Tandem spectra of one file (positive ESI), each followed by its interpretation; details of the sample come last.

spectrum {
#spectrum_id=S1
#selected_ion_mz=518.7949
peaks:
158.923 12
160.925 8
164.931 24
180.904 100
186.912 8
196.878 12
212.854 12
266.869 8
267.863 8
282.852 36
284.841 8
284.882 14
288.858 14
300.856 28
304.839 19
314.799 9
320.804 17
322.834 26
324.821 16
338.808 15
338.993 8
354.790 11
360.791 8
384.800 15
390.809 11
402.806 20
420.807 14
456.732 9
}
Likely inorganic or metal-containing ion. Confidence 0.80. tR 0.2 min.

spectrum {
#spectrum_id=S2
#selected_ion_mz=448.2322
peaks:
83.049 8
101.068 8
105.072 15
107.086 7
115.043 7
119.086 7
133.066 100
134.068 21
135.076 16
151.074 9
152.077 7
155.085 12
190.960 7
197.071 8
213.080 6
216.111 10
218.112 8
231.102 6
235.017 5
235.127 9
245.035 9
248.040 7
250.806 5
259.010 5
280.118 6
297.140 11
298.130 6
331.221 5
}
Low-mass fragments fit 119.086 C9H11+, 107.086 C8H11+. tR 5.8 min.

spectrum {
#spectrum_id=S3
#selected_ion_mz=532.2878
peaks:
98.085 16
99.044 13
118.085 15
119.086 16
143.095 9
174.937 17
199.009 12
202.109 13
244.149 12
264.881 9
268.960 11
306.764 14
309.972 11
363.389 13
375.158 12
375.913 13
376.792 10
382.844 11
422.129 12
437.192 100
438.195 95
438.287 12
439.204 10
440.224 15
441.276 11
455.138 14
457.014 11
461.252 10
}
Low-mass fragments fit 119.086 C9H11+, 118.085 C5H12NO2+. tR 6.2 min.

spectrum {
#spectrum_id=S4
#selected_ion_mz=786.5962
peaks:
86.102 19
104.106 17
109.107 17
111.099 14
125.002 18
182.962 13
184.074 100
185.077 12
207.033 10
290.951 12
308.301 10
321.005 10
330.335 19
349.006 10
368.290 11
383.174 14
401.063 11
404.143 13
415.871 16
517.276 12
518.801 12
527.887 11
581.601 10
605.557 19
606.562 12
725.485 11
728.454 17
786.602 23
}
Ion formula probably C44H85NO8P+. Confidence 0.57. tR 6.9 min.
Peak assignments: 786.602 = C44H85NO8P+ precursor; 581.601 = C42H77+; 383.174 = C23H28O3P+; 368.290 = C18H43NO4P+; 330.335 = C20H44NO2+; 104.106 = C5H14NO+

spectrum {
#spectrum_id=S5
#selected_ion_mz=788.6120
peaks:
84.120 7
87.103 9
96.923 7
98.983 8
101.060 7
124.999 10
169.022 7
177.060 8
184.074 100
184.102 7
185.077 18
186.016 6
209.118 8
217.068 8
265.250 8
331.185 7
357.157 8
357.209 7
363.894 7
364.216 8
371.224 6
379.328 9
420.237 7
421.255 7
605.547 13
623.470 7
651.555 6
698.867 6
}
Ion C44H87NO8P+, likely [M+H]+ of C44H86NO8P; structure open. Class: Glycerophospholipids. Confidence 0.74. tR 7.2 min.
Peak assignments: 623.470 = C33H68O8P+; 265.250 = C18H33O+; 209.118 = C12H17O3+; 186.016 = C3H9NO6P+; 184.074 = C5H15NO4P+; 124.999 = C2H6O4P+; 101.060 = C5H9O2+

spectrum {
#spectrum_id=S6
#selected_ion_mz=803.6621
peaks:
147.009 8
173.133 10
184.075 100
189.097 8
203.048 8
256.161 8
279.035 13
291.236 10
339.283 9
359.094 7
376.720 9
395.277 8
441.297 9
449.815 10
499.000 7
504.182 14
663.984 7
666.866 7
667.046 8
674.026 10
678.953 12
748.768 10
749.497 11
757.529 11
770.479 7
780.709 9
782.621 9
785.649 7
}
Tentatively the lipid SM 40:1;O3 (C45H91N2O7P, [M+H]+). A better scan would help confirm this. Confidence 0.69. tR 7.3 min.
Peak assignments: 785.649 = C45H90N2O6P+ loss of H2O; 173.133 = C13H17+

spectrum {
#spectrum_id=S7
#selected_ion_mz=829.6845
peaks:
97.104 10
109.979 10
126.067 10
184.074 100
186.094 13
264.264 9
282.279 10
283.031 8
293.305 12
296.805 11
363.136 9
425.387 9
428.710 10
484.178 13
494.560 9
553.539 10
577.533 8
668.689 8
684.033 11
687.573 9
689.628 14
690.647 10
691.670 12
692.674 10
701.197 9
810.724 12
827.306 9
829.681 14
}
Ion formula probably C47H94N2O7P+. tR 7.6 min.
Peak assignments: 829.681 = C47H94N2O7P+ precursor; 691.670 = C44H87N2O3+; 690.647 = C41H89NO4P+; 687.573 = C40H80O6P+; 282.279 = C18H36NO+; 184.074 = C5H15NO4P+

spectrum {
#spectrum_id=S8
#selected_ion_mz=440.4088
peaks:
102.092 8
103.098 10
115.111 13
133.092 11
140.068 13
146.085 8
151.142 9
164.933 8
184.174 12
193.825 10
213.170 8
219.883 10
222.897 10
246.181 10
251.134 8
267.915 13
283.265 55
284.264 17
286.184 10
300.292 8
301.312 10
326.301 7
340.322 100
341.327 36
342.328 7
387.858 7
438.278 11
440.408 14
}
Ion formula probably C27H54NO3+. Confidence 0.77. tR 7.7 min.
Peak assignments: 440.408 = C27H54NO3+ precursor; 340.322 = C21H42NO2+; 301.312 = C19H41O2+; 300.292 = C18H38NO2+; 283.265 = C18H35O2+; 115.111 = C7H15O+; 102.092 = C5H12NO+

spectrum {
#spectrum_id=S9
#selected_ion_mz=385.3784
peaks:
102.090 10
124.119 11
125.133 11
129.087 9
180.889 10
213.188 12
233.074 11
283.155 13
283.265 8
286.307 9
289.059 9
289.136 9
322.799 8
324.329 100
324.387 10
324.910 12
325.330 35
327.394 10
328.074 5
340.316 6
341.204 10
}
The ion is C23H49N2O2+. A better scan would help confirm this. Some main peaks are unassigned, so the spectrum may be mixed. tR 7.8 min.

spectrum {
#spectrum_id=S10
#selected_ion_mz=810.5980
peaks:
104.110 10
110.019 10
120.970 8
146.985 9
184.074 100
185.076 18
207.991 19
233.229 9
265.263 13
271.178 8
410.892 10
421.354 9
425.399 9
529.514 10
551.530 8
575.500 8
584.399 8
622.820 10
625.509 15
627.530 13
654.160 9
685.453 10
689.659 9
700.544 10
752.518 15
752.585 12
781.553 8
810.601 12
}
Probably PC 38:4, C46H84NO8P, as [M+H]+. Confidence 0.74. tR 7.8 min.
Peak assignments: 810.601 = C46H85NO8P+ precursor; 752.518 = C42H75NO8P+ loss of C4H10; 700.544 = C43H75NO4P+; 425.399 = C27H53O3+; 146.985 = C4H4O4P+

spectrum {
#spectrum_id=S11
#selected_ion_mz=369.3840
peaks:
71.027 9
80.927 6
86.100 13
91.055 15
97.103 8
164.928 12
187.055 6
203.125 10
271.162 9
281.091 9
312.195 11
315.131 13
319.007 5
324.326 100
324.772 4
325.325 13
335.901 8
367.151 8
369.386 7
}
Ion C23H49N2O+, likely [M+H]+ of C23H48N2O; structure open. Confidence 0.81. tR 7.9 min.
Candidates for C23H48N2O [M+H]+, with the chance of each: 39% Stearamidopropyl dimethylamine, CCCCCCCCCCCCCCCCCC(=O)NCCCN(C)C; 24% N-[3-(dimethylamino)propyl]-16-methylheptadecanamide, CC(C)CCCCCCCCCCCCCCC(=O)NCCCN(C)C; 3% N-[1-(dimethylamino)propan-2-yl]octadecanamide, CCCCCCCCCCCCCCCCCC(=O)NC(C)CN(C)C; 34% not listed
Peak assignments: 369.386 = C23H49N2O+ precursor; 324.326 = C21H42NO+ loss of C2H7N; 91.055 = C7H7+

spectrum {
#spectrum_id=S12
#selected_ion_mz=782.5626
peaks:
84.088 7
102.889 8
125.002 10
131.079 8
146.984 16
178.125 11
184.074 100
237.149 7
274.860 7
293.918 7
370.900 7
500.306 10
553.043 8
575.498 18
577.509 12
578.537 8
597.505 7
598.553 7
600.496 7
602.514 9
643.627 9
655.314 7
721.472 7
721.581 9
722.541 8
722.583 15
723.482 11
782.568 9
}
Ion formula probably C44H81NO8P+. A better scan would help confirm this. Confidence 0.66. tR 8.0 min.
Peak assignments: 782.568 = C44H81NO8P+ precursor; 602.514 = C38H68NO4+; 237.149 = C14H21O3+; 184.074 = C5H15NO4P+; 146.984 = C4H4O4P+

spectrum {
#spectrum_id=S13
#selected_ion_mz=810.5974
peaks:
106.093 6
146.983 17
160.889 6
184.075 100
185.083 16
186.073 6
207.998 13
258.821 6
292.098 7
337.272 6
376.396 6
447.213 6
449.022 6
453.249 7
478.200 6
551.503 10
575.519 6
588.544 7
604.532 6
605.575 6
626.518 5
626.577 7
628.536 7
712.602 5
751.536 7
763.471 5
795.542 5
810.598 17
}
Probably PC 38:4, C46H84NO8P, as [M+H]+. Confidence 0.74. tR 8.3 min.
Peak assignments: 810.598 = C46H85NO8P+ precursor; 712.602 = C42H83NO5P+ loss of C4H2O3; 626.518 = C40H68NO4+; 604.532 = C38H70NO4+; 588.544 = C35H75NO3P+; 551.503 = C35H67O4+; 447.213 = C21H36O8P+; 376.396 = C26H50N+; 337.272 = C21H37O3+; 292.098 = C18H14NO3+; 146.983 = C4H4O4P+

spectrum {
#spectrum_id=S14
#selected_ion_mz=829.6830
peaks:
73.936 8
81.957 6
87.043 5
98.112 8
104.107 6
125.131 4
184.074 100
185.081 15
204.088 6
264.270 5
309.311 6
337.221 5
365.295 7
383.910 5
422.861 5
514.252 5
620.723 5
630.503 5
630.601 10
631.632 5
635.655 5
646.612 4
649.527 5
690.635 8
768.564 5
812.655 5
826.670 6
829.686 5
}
Ion formula probably C47H94N2O7P+. Confidence 0.74. tR 8.4 min.
Peak assignments: 829.686 = C47H94N2O7P+ precursor; 812.655 = C47H91NO7P+ loss of NH3; 649.527 = C35H74N2O6P+; 646.612 = C42H80NO3+; 264.270 = C18H34N+; 185.081 = C9H13O4+; 104.107 = C5H14NO+; 87.043 = C4H7O2+

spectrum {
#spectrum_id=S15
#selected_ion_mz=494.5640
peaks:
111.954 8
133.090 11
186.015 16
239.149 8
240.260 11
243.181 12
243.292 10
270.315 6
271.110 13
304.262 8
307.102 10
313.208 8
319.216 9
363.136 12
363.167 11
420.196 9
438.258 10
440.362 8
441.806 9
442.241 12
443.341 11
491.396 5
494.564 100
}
Ion formula probably C34H72N+. A better scan would help confirm this. Some main peaks are unassigned, so the spectrum may be mixed. tR 8.5 min.

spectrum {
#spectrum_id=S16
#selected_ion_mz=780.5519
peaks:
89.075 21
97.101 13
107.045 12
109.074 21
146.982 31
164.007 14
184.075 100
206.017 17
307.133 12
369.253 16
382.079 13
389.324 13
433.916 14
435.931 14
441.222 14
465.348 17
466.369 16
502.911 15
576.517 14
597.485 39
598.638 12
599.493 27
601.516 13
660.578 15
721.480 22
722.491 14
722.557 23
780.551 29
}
Probably PC 36:5, C44H79NO8P, as [M]+. Confidence 0.90. tR 8.6 min.
Peak assignments: 780.551 = C44H79NO8P+ precursor; 721.480 = C41H70O8P+ loss of C3H9N; 465.348 = C28H50O3P+; 389.324 = C22H45O5+; 369.253 = C21H38O3P+; 307.133 = C20H19O3+; 97.101 = C7H13+

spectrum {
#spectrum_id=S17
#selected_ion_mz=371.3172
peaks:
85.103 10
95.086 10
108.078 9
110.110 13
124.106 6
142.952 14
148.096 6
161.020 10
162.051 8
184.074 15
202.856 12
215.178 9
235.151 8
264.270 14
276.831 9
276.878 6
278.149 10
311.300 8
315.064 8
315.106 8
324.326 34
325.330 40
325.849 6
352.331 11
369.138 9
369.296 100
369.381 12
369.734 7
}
Low-mass fragments fit 148.096 C6H14NO3+, 95.086 C7H11+. tR 8.6 min.

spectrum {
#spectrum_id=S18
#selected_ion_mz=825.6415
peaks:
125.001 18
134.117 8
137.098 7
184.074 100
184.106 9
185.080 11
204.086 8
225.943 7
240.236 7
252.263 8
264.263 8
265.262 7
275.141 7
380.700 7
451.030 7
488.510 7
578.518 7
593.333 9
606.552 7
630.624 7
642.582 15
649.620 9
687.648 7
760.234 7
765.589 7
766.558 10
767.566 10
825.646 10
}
Ion formula probably C47H90N2O7P+. tR 8.9 min.
Peak assignments: 825.646 = C47H90N2O7P+ precursor; 767.566 = C43H80N2O7P+ loss of C4H10; 765.589 = C44H82N2O6P+ loss of C3H8O; 642.582 = C42H76NO3+; 265.262 = C17H33N2+; 134.117 = C6H16NO2+; 125.001 = C2H6O4P+

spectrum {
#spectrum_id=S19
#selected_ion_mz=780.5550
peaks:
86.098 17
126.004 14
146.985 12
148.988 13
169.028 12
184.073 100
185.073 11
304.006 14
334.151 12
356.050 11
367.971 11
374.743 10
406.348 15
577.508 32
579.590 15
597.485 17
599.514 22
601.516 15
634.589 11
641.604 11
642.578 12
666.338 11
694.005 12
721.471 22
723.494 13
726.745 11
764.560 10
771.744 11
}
Ion C44H79NO8P+, likely [M+H]+ of C44H78NO8P; structure open. Class: Glycerophospholipids. Confidence 0.75. tR 8.9 min.
Peak assignments: 723.494 = C41H72O8P+ loss of C3H7N; 579.590 = C42H75+; 406.348 = C29H44N+; 184.073 = C5H15NO4P+; 146.985 = C4H4O4P+

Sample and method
Instrument: maXis
Run type: blank
Data set: CF Strains ASM Media
MassIVE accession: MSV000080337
